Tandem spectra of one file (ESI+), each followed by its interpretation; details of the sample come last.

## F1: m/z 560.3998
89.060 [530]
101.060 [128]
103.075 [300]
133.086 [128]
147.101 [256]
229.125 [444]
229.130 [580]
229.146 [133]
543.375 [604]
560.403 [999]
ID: Ion formula probably C26H58NO11+. This spectrum alone may not be enough to confirm it. Confidence 0.57. Energy setting: 30.

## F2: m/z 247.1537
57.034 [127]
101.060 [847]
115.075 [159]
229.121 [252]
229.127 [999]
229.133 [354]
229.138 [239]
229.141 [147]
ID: Small ions: 115.075 C6H11O2+, 101.060 C5H9O2+, 57.034 C3H5O+. Formula: undetermined. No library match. Energy setting: 30.

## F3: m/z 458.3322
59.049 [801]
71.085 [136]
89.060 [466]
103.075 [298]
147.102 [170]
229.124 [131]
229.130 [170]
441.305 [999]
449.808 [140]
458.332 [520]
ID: Losses from the precursor: NH3 to 441.305. Small ions: 103.075 C5H11O2+, 89.060 C4H9O2+, 59.049 C3H7O+. Commonly read as 89.060 (polyethylene glycol unit), though other structures fit. Formula: undetermined. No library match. Energy setting: 30.

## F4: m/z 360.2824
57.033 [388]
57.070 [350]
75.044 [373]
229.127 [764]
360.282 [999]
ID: The ion is C20H39O5+. What was isolated is the M+1 isotope of that ion. Confidence 0.96. Energy setting: 30.

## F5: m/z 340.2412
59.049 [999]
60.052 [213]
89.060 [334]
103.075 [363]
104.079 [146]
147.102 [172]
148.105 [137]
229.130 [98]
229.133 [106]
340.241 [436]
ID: Likely formula C16H34O7 ([M+H]+, ion C16H35O7+). Class: Organooxygen compounds. What was isolated is the M+1 isotope of that ion. Confidence 0.88. Energy setting: 30.

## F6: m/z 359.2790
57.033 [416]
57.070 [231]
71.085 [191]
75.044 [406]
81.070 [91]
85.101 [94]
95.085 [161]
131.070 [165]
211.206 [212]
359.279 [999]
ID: The ion is C20H39O5+. Confidence 0.98. Energy setting: 30.
Candidates, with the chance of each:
[3-(2,3-dihydroxypropoxy)-2-hydroxypropyl] tetradecanoate, CCCCCCCCCCCCCC(=O)OCC(O)COCC(O)CO as [M+H-H2O]+, p=0.27
CCCCCCCCCCCCCC(=O)OC(CO)COCC(O)CO as [M+H-H2O]+, p=0.06
2,3-dihydroxypropyl 2-tetradecyloxirane-2-carboxylate, CCCCCCCCCCCCCCC1(C(=O)OCC(O)CO)CO1 as [M+H]+, p=0.04
other, p=0.63

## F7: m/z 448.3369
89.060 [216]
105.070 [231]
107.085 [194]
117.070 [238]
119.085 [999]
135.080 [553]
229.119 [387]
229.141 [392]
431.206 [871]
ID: Small ions: 135.080 C9H11O+, 119.085 C9H11+, 117.070 C9H9+. Formula: undetermined. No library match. Energy setting: 30.

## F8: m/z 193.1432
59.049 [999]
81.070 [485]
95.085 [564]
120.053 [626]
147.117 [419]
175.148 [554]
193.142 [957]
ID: Likely formula C9H20O4 ([M+H]+, ion C9H21O4+). Confidence 0.75. Energy setting: 30.

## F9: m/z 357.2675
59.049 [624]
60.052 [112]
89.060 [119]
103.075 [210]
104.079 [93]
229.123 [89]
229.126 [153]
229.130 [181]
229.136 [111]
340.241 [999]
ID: Losses from the precursor: NH3 to 340.241. The ion is C16H38NO7+. What was isolated is the M+1 isotope of that ion. Energy setting: 30.

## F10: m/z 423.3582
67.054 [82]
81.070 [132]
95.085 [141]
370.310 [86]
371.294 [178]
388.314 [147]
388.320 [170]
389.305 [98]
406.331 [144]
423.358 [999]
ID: Losses from the precursor: NH3 to 406.331, H2O + NH3 to 388.320. Ion formula probably C25H47N2O3+. Confidence 0.68. Energy setting: 30.

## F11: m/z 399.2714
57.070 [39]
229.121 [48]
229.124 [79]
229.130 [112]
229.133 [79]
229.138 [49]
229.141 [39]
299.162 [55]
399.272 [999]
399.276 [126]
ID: The ion is C20H40NaO6+. Another ion of the same compound would help confirm this. Energy setting: 30.

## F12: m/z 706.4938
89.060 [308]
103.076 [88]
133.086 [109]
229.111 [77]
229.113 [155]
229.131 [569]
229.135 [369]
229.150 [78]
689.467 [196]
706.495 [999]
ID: Losses from the precursor: NH3 to 689.467. Small ions: 133.086 C6H13O3+, 103.076 C5H11O2+, 89.060 C4H9O2+. Commonly read as 133.086 (polyethylene glycol unit), 89.060 (polyethylene glycol unit), though other structures fit. Formula: undetermined. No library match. Energy setting: 30.

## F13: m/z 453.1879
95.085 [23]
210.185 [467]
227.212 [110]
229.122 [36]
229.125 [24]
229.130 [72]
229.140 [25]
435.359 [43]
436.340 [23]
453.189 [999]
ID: Ion formula probably C24H30NaO7+. Another ion of the same compound would help confirm this. Energy setting: 30.

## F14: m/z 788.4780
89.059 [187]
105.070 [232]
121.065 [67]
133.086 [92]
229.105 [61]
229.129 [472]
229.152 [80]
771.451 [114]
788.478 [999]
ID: Losses from the precursor: NH3 to 771.451. Small ions: 133.086 C6H13O3+, 105.070 C8H9+, 89.059 C4H9O2+. Commonly read as 133.086 (polyethylene glycol unit), 89.059 (polyethylene glycol unit), though other structures fit. Formula: undetermined. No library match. Energy setting: 30.

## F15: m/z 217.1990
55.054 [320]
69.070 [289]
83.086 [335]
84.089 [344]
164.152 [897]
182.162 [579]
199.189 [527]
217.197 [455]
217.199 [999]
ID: Losses from the precursor: H2O to 199.189, H2O + NH3 to 182.162. The ion is C12H26NO2+. What was isolated is the M+1 isotope of that ion. Energy setting: 30.

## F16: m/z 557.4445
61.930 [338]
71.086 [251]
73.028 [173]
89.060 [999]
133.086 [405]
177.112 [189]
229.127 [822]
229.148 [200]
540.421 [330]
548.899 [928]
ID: Small ions: 133.086 C6H13O3+, 89.060 C4H9O2+, 71.086 C5H11+. Commonly read as 133.086 (polyethylene glycol unit), 89.060 (polyethylene glycol unit), though other structures fit. Formula: undetermined. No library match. Energy setting: 30.

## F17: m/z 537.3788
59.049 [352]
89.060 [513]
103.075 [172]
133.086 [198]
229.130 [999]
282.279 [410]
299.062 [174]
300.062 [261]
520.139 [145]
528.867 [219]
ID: Small ions: 133.086 C6H13O3+, 89.060 C4H9O2+, 59.049 C3H7O+. Commonly read as 133.086 (polyethylene glycol unit), 89.060 (polyethylene glycol unit), though other structures fit. Formula: undetermined. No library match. Energy setting: 30.

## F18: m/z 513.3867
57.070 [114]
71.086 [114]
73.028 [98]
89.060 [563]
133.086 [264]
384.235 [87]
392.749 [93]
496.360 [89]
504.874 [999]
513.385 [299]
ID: Small ions: 133.086 C6H13O3+, 89.060 C4H9O2+, 57.070 C4H9+. Commonly read as 133.086 (polyethylene glycol unit), 89.060 (polyethylene glycol unit), though other structures fit. Formula: undetermined. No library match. Energy setting: 30.

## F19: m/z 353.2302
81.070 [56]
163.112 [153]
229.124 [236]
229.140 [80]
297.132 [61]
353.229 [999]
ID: Small ions: 163.112 C11H15O+, 81.070 C6H9+. Formula: undetermined. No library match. Energy setting: 30.

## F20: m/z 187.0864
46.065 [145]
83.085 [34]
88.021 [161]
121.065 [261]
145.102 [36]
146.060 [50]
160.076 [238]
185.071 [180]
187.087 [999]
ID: Losses from the precursor: HCN to 160.076. The ion is C11H11N2O+. Energy setting: 30.

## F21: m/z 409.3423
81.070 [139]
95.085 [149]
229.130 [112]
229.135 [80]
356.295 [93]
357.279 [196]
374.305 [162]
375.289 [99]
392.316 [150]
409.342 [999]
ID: Losses from the precursor: NH3 to 392.316, H2O + NH3 to 374.305. Ion formula probably C24H45N2O3+. Confidence 0.81. Energy setting: 30.

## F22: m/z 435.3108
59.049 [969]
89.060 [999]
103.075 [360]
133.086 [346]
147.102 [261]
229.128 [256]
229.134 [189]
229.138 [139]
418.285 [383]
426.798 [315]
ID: Losses from the precursor: NH3 to 418.285. Small ions: 103.075 C5H11O2+, 89.060 C4H9O2+, 59.049 C3H7O+. Commonly read as 89.060 (polyethylene glycol unit), though other structures fit. Formula: undetermined. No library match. Energy setting: 30.

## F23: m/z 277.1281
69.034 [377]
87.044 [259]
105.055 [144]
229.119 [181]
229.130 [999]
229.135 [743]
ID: Ion formula probably C12H21O7+. Energy setting: 30.

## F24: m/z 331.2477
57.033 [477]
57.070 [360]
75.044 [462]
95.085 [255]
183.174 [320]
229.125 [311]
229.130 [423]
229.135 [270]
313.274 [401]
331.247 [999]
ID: Ion formula probably C18H35O5+. Confidence 0.59. Energy setting: 30.

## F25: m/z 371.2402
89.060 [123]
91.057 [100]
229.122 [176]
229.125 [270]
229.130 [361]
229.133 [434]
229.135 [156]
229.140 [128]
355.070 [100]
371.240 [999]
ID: Small ions: 89.060 C4H9O2+. Commonly read as 89.060 (polyethylene glycol unit), though other structures fit. Formula: undetermined. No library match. Energy setting: 30.

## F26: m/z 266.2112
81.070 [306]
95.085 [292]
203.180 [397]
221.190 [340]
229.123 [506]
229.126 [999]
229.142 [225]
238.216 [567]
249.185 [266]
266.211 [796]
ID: Losses from the precursor: NH3 to 249.185, CO to 238.216, CH3NO to 221.190. Ion formula probably C16H28NO2+. Confidence 0.79. Energy setting: 30.

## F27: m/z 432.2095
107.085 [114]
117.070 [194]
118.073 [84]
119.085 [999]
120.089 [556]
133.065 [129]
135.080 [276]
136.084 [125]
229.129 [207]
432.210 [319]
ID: Ion formula probably C24H31O7+. What was isolated is the M+1 isotope of that ion. Confidence 0.70. Energy setting: 30.

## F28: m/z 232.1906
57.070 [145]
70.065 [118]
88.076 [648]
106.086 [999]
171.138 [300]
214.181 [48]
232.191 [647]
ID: [M+H]+ of C12H25NO3, probably N,N-bis(2-hydroxyethyl)octanamide, CCCCCCCC(=O)N(CCO)CCO. Confidence 0.78. Energy setting: 30.
Candidates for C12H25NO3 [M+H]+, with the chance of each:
N,N-bis(2-hydroxyethyl)octanamide, CCCCCCCC(=O)N(CCO)CCO, p=0.78
other, p=0.22

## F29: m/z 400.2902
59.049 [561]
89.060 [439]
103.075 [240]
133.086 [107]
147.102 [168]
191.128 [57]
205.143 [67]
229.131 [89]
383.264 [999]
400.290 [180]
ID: Losses from the precursor: NH3 to 383.264. Likely formula C18H38O8 ([M+NH4]+, ion C18H42NO8+). Confidence 0.78. Energy setting: 30.

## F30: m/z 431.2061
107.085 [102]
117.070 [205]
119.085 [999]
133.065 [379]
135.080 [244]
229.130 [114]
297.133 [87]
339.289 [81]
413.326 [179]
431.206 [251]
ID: Ion formula probably C24H31O7+. Confidence 0.63. Energy setting: 30.
